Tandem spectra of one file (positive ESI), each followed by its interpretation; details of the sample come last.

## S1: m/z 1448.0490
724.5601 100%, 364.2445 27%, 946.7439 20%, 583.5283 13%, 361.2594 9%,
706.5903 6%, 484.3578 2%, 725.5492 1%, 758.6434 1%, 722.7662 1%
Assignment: Ion formula C82H149N2O14P2+; adduct and structure open. Another ion of the same compound would help confirm this. Some main peaks are unassigned, so the spectrum may be mixed. RT 56.4 min.

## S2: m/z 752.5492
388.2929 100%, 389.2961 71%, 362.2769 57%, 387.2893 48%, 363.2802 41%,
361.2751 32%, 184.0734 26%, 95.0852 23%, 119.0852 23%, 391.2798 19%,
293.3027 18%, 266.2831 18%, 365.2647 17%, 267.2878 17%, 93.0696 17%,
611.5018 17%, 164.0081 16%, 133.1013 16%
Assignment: Tentative composition C43H77NO7P+. What was isolated is the M+2 isotope of that ion. Estimated probability 0.63. RT 56.6 min.

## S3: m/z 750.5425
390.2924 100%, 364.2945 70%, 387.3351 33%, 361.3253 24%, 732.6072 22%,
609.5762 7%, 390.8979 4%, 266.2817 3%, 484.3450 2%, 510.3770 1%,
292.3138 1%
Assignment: Ion formula C43H77NO7P+; adduct and structure open. Class: Glycerophospholipids. This scan alone may not settle the call. Estimated probability 0.98. RT 56.7 min.

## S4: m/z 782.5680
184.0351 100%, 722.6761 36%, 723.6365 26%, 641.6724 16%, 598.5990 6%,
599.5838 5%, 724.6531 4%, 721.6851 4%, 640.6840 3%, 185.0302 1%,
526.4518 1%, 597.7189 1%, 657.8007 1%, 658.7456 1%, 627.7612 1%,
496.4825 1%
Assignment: Tentative composition C44H81NO8P+. RT 56.8 min.

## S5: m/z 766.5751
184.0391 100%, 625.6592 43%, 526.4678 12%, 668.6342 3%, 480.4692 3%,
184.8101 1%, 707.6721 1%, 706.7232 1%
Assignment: Tentative composition C44H81NO7P+. Class: Glycerophospholipids. Estimated probability 0.86. RT 57.0 min.
Peak assignments: 184.0391 C11H6NO2+

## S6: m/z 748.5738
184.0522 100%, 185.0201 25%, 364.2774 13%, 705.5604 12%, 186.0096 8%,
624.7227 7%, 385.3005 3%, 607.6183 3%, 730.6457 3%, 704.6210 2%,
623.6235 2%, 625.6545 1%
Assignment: Tentative formulas, best first: C41H84NO6P2+ (81% of fragment height). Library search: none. RT 57.0 min.

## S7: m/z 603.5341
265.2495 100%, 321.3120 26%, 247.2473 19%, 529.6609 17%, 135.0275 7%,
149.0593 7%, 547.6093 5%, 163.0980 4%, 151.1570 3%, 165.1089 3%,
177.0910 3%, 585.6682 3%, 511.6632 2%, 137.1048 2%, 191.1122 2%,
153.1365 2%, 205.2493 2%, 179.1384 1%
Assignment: Tentative composition C39H71O4+. Some main peaks are unassigned, so the spectrum may be mixed. RT 57.4 min.

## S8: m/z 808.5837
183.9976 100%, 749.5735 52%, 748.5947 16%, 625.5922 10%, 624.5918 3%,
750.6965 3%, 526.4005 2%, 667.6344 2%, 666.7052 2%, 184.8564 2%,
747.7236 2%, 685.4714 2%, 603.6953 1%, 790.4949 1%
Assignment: Tentative composition C44H84NNaO8P+. Class: Glycerophospholipids. This scan alone may not settle the call. Estimated probability 0.85. RT 57.5 min.
Peak assignments: 749.5735 C44H80NO6P+•; 625.5922 C43H77O2+; 183.9976 CH8NNaO6P+

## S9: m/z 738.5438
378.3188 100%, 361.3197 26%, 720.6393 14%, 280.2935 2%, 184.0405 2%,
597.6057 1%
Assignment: Ion formula C42H77NO7P+; adduct and structure open. This scan alone may not settle the call. RT 57.9 min.

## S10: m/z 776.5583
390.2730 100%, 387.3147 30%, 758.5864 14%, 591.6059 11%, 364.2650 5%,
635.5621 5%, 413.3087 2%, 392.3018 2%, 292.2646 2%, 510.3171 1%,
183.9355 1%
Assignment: Tentative composition C45H79NO7P+. RT 58.0 min.

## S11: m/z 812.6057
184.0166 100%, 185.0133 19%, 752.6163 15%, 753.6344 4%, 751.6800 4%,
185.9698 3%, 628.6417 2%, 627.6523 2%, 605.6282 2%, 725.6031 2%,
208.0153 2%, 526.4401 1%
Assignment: Tentative composition C46H85NO8P+. What was isolated is the M+2 isotope of that ion. Estimated probability 0.57. RT 58.0 min.

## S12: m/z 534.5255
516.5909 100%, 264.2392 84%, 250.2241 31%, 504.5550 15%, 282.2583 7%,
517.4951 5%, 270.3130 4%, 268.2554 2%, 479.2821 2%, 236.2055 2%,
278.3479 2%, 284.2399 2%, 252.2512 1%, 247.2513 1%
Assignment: Ion formula C35H68NO2+; adduct and structure open. This scan alone may not settle the call. Some main peaks are unassigned, so the spectrum may be mixed. RT 58.1 min.

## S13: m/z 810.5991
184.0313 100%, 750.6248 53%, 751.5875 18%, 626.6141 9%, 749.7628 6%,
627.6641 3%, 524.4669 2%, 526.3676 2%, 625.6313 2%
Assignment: C46H85NO8P+; most likely C46H84NO8P as [M+H]+. No structure assigned. Class: Glycerophospholipids. This scan alone may not settle the call. Estimated probability 0.86. RT 58.3 min.
Peak assignments: 751.5875 C44H82NO6P+•

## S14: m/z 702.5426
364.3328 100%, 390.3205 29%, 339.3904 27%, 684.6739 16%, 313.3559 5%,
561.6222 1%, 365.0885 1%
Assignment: C39H77NO7P+; most likely C39H76NO7P as [M+H]+. No structure assigned. Class: Glycerophospholipids. This scan alone may not settle the call. Estimated probability 0.92. RT 58.7 min.

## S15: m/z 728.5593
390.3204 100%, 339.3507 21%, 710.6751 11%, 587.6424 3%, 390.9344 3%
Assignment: Tentative composition C41H79NO7P+. This scan alone may not settle the call. RT 59.1 min.

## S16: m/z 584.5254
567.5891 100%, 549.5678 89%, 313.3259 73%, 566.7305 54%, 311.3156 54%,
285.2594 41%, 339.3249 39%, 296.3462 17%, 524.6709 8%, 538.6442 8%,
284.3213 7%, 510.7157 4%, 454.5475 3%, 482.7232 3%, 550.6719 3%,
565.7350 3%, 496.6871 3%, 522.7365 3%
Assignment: Ion formula C35H70NO5+; adduct and structure open. This scan alone may not settle the call. Some main peaks are unassigned, so the spectrum may be mixed. RT 59.1 min.

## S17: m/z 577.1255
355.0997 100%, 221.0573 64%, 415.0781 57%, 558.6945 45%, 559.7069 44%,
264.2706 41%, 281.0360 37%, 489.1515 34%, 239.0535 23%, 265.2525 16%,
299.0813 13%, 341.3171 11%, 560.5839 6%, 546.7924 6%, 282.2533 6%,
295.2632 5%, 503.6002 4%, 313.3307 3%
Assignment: Reads as siloxane background ion. This scan alone may not settle the call. Estimated probability 0.93. RT 59.2 min.

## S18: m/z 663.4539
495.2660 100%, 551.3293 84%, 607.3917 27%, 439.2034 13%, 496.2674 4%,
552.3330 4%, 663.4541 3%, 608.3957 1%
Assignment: Likely Tris(2,4-di-tert-butylphenyl)phosphate, CC(C)(C)c1ccc(OP(=O)(Oc2ccc(C(C)(C)C)cc2C(C)(C)C)Oc2ccc(C(C)(C)C)cc2C(C)(C)C)c(C(C)(C)C)c1 (C42H63O4P, [M+H]+). Class: Organic phosphoric acids and derivatives. Estimated probability 0.80. RT 59.2 min.
Peak assignments: 663.4541 precursor; 607.3917 C38H56O4P+ (C4H8 lost); 551.3293 C34H48O4P+; 495.2660 C30H40O4P+; 439.2034 C26H32O4P+
Chance of each structure for C42H63O4P [M+H]+: Tris(2,4-di-tert-butylphenyl)phosphate, CC(C)(C)c1ccc(OP(=O)(Oc2ccc(C(C)(C)C)cc2C(C)(C)C)Oc2ccc(C(C)(C)C)cc2C(C)(C)C)c(C(C)(C)C)c1, p=0.80; tris(3,5-ditert-butylphenyl) phosphate, CC(C)(C)c1cc(OP(=O)(Oc2cc(C(C)(C)C)cc(C(C)(C)C)c2)Oc2cc(C(C)(C)C)cc(C(C)(C)C)c2)cc(C(C)(C)C)c1, p=0.04; something else, p=0.16

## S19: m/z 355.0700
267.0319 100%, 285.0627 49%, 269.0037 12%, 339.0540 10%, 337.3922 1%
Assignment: Reads as siloxane background ion. This scan alone may not settle the call. Estimated probability 0.93. RT 59.2 min.

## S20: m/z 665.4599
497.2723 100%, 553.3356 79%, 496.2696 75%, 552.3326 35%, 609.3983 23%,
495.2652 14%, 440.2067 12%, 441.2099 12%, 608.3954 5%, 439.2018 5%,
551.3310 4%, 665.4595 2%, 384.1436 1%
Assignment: Tentative composition C42H64O4P+. What was isolated is the M+2 isotope of that ion. RT 59.3 min.

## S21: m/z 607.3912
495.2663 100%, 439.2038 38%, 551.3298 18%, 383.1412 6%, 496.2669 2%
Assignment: C38H56O4P+; most likely C38H55O4P as [M+H]+. No structure assigned. Class: Organic phosphoric acids and derivatives. Estimated probability 0.88. RT 59.3 min.
Peak assignments: 551.3298 C34H48O4P+ (C4H8 lost); 495.2663 C30H40O4P+; 439.2038 C26H32O4P+; 383.1412 C22H24O4P+
Chance of each structure for C38H55O4P [M+H]+: CC(C)(C)c1ccc(OP(=O)(Oc2ccc(C(C)(C)C)cc2C(C)(C)C)Oc2ccc(C(C)(C)C)cc2C(C)(C)C)cc1 (in silico), p=0.16; (2-tert-butylphenyl) bis(2,4-ditert-butylphenyl) phosphate, CC(C)(C)c1ccc(OP(=O)(Oc2ccccc2C(C)(C)C)Oc2ccc(C(C)(C)C)cc2C(C)(C)C)c(C(C)(C)C)c1, p=0.04; something else, p=0.80

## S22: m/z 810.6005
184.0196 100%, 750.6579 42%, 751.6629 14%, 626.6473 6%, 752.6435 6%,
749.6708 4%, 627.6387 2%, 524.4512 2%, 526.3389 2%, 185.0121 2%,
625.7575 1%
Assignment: Tentative composition C46H85NO8P+. RT 59.3 min.

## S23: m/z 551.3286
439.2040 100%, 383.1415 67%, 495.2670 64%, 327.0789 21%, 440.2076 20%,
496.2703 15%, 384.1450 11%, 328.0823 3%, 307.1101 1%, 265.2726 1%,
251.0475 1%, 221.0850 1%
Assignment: [M+H]+ of C34H47O4P; a weak lead is bis(2,4-ditert-butylphenyl) phenyl phosphate, CC(C)(C)c1ccc(OP(=O)(Oc2ccccc2)Oc2ccc(C(C)(C)C)cc2C(C)(C)C)c(C(C)(C)C)c1 or something close to it. Class: Organic phosphoric acids and derivatives. Estimated probability 0.52. RT 59.4 min.
Peak assignments: 495.2670 C30H40O4P+ (C4H8 lost); 439.2040 C26H32O4P+; 383.1415 C22H24O4P+; 327.0789 C18H16O4P+
Chance of each structure for C34H47O4P [M+H]+: bis(2,4-ditert-butylphenyl) phenyl phosphate, CC(C)(C)c1ccc(OP(=O)(Oc2ccccc2)Oc2ccc(C(C)(C)C)cc2C(C)(C)C)c(C(C)(C)C)c1, p=0.33; something else, p=0.67

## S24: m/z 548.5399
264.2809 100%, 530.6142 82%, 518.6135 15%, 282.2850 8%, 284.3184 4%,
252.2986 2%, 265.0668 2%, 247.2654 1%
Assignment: Tentatively the lipid Cer 36:1;O2 (C36H71NO3, [M+H-H2O]+). This scan alone may not settle the call. Estimated probability 0.69. RT 59.4 min.

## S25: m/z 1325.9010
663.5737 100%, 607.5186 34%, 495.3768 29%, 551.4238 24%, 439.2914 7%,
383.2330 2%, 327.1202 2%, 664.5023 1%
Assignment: Tentative composition C84H127O8P2+. Another ion of the same compound would help confirm this. Some main peaks are unassigned, so the spectrum may be mixed. RT 59.4 min.

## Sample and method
Species: Homo sapiens
Acquired on: LTQ Orbitrap Velos
Preparation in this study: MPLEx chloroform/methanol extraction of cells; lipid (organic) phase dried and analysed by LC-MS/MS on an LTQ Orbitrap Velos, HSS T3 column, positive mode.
Time: 36 h
Material: primary lung fibroblasts
Treatment: mock infection (no virus)
Method: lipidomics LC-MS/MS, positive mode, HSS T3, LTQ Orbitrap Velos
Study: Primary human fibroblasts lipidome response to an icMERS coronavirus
